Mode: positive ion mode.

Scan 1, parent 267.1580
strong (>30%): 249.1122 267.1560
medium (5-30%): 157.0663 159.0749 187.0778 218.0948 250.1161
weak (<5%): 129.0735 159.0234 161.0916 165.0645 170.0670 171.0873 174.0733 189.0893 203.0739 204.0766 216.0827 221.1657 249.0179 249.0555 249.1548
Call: Ion formula probably C15H23O4+. A better scan would help confirm this. Eluted at 160 s.

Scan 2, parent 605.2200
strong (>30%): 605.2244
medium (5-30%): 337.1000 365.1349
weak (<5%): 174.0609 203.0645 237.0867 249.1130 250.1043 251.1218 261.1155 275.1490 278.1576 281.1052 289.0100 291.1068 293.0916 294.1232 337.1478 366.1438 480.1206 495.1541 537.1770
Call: [M+Na]+ of C28H38O13; a weak lead is Lyoniresinol 9'-glucoside, COc1cc(C2c3c(cc(OC)c(O)c3OC)CC(CO)C2COC2OC(CO)C(O)C(O)C2O)cc(OC)c1O or something close to it. A better scan would help confirm this. Eluted at 162 s.
Possible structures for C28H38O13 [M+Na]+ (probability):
  Lyoniresinol 9'-glucoside, COc1cc(C2c3c(cc(OC)c(O)c3OC)CC(CO)C2COC2OC(CO)C(O)C(O)C2O)cc(OC)c1O, p=52%
  none of these, p=48%
Fragment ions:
  605.2244 C28H38NaO13+ precursor
  495.1541 C23H27O12+
  365.1349 C20H22NaO5+
  337.1000 C9H21O13+
  281.1052 C14H17O6+
  249.1130 C14H17O4+
  237.0867 C14H14NaO2+

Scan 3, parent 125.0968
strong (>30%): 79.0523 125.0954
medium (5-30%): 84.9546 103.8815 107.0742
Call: Ion formula C8H13O+; adduct and structure open. A better scan would help confirm this. Eluted at 162 s.

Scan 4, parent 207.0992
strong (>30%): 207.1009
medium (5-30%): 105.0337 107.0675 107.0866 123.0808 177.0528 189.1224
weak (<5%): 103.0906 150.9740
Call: Ion formula probably C10H16NaO3+. A better scan would help confirm this. Eluted at 162 s.
Fragment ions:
  207.1009 C10H16NaO3+ precursor
  177.0528 C8H10NaO3+ loss of C2H6
  123.0808 C8H11O+ loss of C2H5NaO2
  107.0866 C8H11+
  105.0337 C7H5O+

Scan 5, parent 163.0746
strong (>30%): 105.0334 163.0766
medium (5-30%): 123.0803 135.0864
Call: Ion C10H11O2+, likely [M+H]+ of C10H10O2; structure open. Eluted at 163 s.
Possible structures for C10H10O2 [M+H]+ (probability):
  Allyl benzoate, C=CCOC(=O)c1ccccc1, p=35%
  Benzoylacetone, CC(=O)CC(=O)c1ccccc1, p=10%
  1-(7-methoxycyclohepta-1,3,4,6-tetraen-1-yl)ethanone, COC1=CC=C=CC=C1C(C)=O, p=6%
  none of these, p=49%
Fragment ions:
  163.0766 C10H11O2+ precursor
  105.0334 C7H5O+ loss of C3H6O

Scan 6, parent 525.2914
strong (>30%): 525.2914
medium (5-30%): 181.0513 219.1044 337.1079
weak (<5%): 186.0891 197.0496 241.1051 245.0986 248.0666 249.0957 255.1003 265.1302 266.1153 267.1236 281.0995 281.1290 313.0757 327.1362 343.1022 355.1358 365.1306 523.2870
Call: Tentatively undecaethylene glycol, OCCOCCOCCOCCOCCOCCOCCOCCOCCOCCOCCO (C22H46O12, [M+Na]+). This ion alone may not settle the call. Eluted at 164 s.
Fragment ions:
  525.2914 C22H46NaO12+ precursor
  337.1079 C11H22NaO10+
  313.0757 C8H18NaO11+
  267.1236 C14H19O5+
  265.1302 C11H21O7+
  181.0513 C9H9O4+

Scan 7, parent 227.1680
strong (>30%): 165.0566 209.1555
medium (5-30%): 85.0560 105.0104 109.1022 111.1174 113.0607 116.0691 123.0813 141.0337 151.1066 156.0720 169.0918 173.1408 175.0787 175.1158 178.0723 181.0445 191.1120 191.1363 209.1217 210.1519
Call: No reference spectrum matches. No confident formula. Fragments with one fitting formula: 151.1066 C5H15N2O3+. Eluted at 165 s.

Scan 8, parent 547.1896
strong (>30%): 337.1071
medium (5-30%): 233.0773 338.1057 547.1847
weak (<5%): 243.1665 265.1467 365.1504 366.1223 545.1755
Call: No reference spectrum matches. Candidate ion formulas, none certain: C26H31N2O11+ (86% of fragment height). Eluted at 168 s.

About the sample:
Organism or sample type: Homo sapiens
Mass spectrometer: maXis
Preparation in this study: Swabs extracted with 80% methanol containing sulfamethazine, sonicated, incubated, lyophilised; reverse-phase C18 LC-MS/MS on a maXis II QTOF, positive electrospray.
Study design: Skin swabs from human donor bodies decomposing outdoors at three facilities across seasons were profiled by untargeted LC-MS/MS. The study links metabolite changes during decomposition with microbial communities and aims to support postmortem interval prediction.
Run details: treatment: decomposition of donor body outdoors; clinical group: deceased; method: reverse phase C18, positive ESI, maXis II; material: skin swab; extract: 80% methanol
Data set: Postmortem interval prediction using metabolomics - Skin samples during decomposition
